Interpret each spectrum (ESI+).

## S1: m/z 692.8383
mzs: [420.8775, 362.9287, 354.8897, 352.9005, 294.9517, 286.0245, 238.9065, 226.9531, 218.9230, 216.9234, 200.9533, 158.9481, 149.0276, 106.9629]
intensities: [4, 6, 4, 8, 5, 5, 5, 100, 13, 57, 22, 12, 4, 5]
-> Reads as inorganic or metal-containing ion. Estimated probability 0.80. It comes off at 10.1 min.

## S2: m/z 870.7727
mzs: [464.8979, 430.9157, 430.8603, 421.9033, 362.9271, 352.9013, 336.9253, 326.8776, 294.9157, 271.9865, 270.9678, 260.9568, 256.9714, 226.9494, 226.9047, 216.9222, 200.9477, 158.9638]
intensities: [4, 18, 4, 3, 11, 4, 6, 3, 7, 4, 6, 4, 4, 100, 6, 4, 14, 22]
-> Probably not a sample metabolite as such: salt cluster ion, C9H16O25P2Na9K2+. Estimated probability 0.59. It comes off at 10.1 min.

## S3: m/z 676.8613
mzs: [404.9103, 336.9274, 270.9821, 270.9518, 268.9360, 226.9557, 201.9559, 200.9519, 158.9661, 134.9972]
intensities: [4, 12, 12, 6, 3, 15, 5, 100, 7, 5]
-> Reads as inorganic or metal-containing ion. Estimated probability 0.80. It comes off at 10.5 min.

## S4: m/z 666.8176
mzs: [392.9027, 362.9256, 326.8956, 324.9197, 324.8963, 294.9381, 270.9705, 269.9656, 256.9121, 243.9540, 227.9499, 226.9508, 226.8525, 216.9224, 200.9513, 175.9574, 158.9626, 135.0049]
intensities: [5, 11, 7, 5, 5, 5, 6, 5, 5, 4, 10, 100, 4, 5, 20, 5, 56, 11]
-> Reads as inorganic or metal-containing ion. Estimated probability 0.80. It comes off at 10.5 min.

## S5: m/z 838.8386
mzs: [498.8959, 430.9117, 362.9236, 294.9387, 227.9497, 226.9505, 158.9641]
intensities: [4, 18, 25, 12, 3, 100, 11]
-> Probably not a sample metabolite as such: salt cluster ion, C12H8O20F6Na11+. Estimated probability 0.89. It comes off at 10.5 min.

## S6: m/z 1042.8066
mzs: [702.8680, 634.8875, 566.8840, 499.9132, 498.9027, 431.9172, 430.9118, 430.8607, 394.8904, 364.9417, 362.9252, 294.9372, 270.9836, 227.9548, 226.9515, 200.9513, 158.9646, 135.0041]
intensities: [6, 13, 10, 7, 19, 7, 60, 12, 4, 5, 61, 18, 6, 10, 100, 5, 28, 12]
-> Probably not a sample metabolite as such: salt cluster ion, C15H11O26F6Na14+. Estimated probability 0.94. It comes off at 10.4 min.

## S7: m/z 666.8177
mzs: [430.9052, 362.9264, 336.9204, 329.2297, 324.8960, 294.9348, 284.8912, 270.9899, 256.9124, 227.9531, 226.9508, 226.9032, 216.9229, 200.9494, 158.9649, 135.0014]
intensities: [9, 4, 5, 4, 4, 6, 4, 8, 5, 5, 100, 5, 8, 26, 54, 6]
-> Reads as inorganic or metal-containing ion. Estimated probability 0.80. It comes off at 10.4 min.

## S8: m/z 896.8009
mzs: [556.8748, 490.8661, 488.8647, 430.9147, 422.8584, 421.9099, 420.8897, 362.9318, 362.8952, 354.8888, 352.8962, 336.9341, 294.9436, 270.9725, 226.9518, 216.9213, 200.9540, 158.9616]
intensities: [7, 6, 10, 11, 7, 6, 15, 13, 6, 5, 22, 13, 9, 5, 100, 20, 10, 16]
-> Probably not a sample metabolite as such: salt cluster ion, C12H12O24ClNa14+. A better scan would help confirm this. Estimated probability 0.84. It comes off at 10.3 min.

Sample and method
Source given for the study: animalia
Mass spectrometer: maXis
Preparation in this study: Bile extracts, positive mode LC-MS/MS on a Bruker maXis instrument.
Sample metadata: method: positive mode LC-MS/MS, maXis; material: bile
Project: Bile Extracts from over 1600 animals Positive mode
Tags: Bile Acids, Animals, Bile Salts
